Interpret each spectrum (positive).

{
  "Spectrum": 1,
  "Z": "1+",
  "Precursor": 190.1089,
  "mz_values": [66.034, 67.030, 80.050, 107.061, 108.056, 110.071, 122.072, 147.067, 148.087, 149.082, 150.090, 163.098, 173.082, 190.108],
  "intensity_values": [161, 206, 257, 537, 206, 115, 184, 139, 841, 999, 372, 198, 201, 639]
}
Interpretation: Small ions: 173.082 C9H9N4+, 163.098 C8H11N4+, 148.087 C8H10N3+, 147.067 C7H7N4+, 122.072 C6H8N3+, 110.071 C5H8N3+, 108.056 C5H6N3+, 107.061 C6H7N2+, 67.030 C3H3N2+. Retention 10.5 min.

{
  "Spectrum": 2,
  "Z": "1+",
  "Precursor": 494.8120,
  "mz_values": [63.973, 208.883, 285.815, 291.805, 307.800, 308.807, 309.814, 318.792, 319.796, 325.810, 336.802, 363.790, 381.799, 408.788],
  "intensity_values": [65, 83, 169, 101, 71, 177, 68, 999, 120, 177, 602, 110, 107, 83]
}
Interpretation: Reads as inorganic or metal-containing ion. Retention 10.5 min.

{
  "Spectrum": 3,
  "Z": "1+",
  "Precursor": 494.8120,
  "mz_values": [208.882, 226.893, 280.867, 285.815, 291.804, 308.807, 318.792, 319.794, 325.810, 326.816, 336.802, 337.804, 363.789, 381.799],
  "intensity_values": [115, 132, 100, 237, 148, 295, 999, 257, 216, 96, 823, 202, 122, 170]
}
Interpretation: Reads as inorganic or metal-containing ion. Retention 10.5 min.

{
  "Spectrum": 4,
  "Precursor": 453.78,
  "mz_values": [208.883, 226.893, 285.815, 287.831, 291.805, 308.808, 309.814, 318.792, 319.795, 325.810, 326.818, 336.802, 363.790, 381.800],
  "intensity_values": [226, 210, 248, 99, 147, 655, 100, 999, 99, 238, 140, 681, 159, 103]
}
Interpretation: Reads as inorganic or metal-containing ion. Retention 10.5 min.

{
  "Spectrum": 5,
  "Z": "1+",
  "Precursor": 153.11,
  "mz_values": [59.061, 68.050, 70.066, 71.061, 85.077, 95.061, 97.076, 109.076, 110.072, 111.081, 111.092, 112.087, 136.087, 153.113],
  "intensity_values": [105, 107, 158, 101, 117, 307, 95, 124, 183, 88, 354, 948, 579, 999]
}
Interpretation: Small ions: 85.077 C4H9N2+, 71.061 C3H7N2+. Retention 10.5 min.

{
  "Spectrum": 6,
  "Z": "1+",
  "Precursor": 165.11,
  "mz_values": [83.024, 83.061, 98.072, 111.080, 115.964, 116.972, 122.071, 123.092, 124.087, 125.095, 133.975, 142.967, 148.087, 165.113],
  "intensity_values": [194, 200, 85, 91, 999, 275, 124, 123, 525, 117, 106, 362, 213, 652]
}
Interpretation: Small ions: 98.072 C4H8N3+, 83.061 C4H7N2+. Retention 10.5 min.

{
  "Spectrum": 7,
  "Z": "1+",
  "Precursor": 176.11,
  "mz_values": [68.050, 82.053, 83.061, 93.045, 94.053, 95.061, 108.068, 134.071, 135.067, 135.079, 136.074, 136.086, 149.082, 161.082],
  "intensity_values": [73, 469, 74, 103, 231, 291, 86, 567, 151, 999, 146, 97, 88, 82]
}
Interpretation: No confident match or formula. Retention 10.5 min.

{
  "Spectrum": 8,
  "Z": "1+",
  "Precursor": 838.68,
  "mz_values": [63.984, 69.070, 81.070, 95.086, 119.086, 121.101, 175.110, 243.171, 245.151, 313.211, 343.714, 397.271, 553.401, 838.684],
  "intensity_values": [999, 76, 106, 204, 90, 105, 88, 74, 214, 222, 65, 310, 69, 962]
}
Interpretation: Small ions: 119.086 C9H11+, 95.086 C7H11+, 81.070 C6H9+, 69.070 C5H9+. Retention 10.5 min.

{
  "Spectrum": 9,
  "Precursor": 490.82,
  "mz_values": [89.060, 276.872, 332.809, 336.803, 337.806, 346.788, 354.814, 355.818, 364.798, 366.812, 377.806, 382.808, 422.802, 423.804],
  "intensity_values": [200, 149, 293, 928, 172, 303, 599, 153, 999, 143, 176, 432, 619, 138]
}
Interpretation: Reads as inorganic or metal-containing ion. Retention 10.5 min.

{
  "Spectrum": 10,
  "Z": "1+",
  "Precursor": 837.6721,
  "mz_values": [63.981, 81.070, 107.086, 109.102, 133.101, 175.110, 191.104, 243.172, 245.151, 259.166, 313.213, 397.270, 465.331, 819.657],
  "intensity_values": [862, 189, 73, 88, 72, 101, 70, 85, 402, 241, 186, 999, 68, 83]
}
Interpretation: Small ions: 109.102 C8H13+, 107.086 C8H11+, 81.070 C6H9+. Retention 10.5 min.

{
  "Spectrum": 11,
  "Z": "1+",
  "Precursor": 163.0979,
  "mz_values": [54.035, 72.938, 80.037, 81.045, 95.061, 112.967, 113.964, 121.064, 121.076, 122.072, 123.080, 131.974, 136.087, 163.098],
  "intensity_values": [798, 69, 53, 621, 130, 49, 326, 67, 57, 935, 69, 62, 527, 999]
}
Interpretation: Small ions: 136.087 C7H10N3+, 123.080 C8H11O+, 122.072 C6H8N3+, 121.076 C7H9N2+, 95.061 C5H7N2+, 81.045 C4H5N2+. Retention 10.5 min.

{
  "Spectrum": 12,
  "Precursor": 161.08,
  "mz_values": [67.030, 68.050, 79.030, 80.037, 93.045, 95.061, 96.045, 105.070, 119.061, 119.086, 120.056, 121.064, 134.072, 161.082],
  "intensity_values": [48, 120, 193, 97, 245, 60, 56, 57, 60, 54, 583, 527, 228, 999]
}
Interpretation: Small ions: 96.045 C5H6NO+, 95.061 C5H7N2+, 93.045 C5H5N2+, 79.030 C4H3N2+. Retention 10.5 min.

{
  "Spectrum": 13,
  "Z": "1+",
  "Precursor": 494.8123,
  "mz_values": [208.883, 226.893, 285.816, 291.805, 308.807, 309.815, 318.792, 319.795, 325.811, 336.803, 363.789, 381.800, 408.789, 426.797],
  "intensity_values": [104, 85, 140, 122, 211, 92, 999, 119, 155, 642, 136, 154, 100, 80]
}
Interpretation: Reads as inorganic or metal-containing ion. Retention 10.5 min.

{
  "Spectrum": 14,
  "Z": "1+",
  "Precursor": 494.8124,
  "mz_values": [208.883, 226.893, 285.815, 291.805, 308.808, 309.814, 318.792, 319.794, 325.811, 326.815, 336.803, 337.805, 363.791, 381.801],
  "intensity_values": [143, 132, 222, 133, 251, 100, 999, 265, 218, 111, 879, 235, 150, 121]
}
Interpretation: Reads as inorganic or metal-containing ion. Retention 10.5 min.

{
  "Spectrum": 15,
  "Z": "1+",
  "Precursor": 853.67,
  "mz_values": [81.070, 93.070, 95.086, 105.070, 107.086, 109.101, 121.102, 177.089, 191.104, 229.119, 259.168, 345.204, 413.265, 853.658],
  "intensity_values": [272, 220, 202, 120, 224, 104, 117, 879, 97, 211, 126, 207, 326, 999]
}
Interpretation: Small ions: 109.101 C8H13+, 107.086 C8H11+, 105.070 C8H9+, 95.086 C7H11+, 93.070 C7H9+, 81.070 C6H9+. Retention 10.5 min.

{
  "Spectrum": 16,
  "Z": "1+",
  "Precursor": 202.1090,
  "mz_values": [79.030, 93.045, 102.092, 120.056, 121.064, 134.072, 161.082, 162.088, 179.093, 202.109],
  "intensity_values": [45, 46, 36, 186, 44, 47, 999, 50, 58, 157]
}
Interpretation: Small ions: 161.082 C8H9N4+, 120.056 C6H6N3+. Retention 10.5 min.

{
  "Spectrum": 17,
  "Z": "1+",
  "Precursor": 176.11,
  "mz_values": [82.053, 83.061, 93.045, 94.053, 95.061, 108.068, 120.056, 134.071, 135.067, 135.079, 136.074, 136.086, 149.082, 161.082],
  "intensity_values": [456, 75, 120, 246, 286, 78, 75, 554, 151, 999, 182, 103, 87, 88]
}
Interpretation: Unknown. Retention 10.5 min.

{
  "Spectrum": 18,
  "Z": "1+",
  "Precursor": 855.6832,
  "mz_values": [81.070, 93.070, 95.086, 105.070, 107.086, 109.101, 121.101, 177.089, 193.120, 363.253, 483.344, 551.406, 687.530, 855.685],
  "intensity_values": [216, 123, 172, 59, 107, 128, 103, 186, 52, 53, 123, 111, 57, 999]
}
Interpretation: Small ions: 109.101 C8H13+, 107.086 C8H11+, 105.070 C8H9+, 95.086 C7H11+, 93.070 C7H9+, 81.070 C6H9+. Retention 10.5 min.

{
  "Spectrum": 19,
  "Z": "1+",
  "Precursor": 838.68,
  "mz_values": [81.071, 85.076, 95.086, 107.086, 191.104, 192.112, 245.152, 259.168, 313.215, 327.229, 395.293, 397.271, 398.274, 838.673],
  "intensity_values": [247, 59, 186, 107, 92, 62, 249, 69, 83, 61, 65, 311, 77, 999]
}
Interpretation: Small ions: 107.086 C8H11+, 95.086 C7H11+, 85.076 C4H9N2+. Retention 10.5 min.

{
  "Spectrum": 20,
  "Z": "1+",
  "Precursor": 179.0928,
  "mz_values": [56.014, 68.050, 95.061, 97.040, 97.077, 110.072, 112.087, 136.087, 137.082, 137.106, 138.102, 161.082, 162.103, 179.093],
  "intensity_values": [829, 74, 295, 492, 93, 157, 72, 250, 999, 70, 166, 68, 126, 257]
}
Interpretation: Small ions: 161.082 C8H9N4+, 137.082 C6H9N4+, 136.087 C7H10N3+, 112.087 C5H10N3+, 110.072 C5H8N3+, 97.077 C5H9N2+, 97.040 C4H5N2O+, 95.061 C5H7N2+. Often a marker: 110.072 (histidine immonium); isomers are possible. Retention 10.6 min.

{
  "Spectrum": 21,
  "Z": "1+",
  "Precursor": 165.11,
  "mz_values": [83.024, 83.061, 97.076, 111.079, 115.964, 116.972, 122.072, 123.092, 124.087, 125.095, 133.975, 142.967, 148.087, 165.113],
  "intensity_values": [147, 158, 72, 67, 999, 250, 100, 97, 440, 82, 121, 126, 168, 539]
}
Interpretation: Small ions: 97.076 C5H9N2+, 83.061 C4H7N2+. Retention 10.6 min.

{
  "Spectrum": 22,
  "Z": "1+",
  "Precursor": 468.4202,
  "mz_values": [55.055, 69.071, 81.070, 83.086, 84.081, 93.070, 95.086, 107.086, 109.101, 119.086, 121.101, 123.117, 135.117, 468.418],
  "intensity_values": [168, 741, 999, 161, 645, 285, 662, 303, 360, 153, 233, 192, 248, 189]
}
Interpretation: Small ions: 135.117 C10H15+, 123.117 C9H15+, 119.086 C9H11+, 109.101 C8H13+, 107.086 C8H11+, 95.086 C7H11+, 93.070 C7H9+, 84.081 C5H10N+, 83.086 C6H11+, 81.070 C6H9+. Often a marker: 84.081 (lysine or pipecolate immonium); isomers are possible. Retention 10.6 min.

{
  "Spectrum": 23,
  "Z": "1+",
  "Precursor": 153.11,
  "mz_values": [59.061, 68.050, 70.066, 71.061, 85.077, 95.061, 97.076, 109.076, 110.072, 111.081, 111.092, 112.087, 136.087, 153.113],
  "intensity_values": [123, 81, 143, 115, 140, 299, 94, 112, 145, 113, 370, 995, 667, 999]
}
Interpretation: Small ions: 85.077 C4H9N2+, 71.061 C3H7N2+. Retention 10.6 min.

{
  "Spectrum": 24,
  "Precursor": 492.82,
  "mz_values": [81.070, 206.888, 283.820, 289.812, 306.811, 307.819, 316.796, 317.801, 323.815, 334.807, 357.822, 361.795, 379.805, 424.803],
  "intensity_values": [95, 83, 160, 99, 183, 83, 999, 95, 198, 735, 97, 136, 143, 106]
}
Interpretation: Reads as inorganic or metal-containing ion. Retention 10.6 min.

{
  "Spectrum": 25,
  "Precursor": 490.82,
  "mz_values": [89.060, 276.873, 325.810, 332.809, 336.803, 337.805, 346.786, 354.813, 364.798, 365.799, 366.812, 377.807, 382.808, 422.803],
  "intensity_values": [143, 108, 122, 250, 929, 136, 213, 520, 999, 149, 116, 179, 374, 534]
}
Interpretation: Reads as inorganic or metal-containing ion. Retention 10.6 min.

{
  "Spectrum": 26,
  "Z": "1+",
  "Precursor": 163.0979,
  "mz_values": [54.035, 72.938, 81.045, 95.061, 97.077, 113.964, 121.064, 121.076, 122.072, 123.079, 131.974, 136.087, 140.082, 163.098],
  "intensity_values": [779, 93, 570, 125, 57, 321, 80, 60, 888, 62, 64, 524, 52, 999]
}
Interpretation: Small ions: 136.087 C7H10N3+, 122.072 C6H8N3+, 121.076 C7H9N2+, 97.077 C5H9N2+, 95.061 C5H7N2+, 81.045 C4H5N2+. Retention 10.6 min.

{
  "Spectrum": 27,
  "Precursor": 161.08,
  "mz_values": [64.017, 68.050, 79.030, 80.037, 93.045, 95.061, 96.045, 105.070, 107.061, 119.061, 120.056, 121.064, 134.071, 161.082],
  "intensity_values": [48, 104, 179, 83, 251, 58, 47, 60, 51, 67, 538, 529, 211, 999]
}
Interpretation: Small ions: 107.061 C6H7N2+, 96.045 C5H6NO+, 95.061 C5H7N2+, 93.045 C5H5N2+, 79.030 C4H3N2+. Retention 10.6 min.

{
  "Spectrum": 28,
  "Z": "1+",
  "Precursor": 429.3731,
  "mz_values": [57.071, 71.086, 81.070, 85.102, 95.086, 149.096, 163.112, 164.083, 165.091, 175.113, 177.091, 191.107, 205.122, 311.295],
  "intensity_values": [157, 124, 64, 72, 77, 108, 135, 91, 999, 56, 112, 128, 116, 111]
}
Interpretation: Small ions: 163.112 C11H15O+, 149.096 C10H13O+, 95.086 C7H11+, 85.102 C6H13+, 81.070 C6H9+. Retention 10.6 min.

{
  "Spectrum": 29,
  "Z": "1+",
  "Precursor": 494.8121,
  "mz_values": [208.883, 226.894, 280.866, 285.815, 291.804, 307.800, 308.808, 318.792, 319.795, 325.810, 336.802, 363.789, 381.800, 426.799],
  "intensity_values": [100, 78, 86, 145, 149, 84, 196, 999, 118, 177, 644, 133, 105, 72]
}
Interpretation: Reads as inorganic or metal-containing ion. Retention 10.6 min.

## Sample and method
Source: Euphorbiaceae
Mass spectrometer: Q-Exactive Plus
Preparation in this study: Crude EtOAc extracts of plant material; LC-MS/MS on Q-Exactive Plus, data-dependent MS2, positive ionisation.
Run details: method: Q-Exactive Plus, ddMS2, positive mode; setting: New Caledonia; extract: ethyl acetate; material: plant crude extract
Dataset: New Caledonian Euphorbiaceae part2
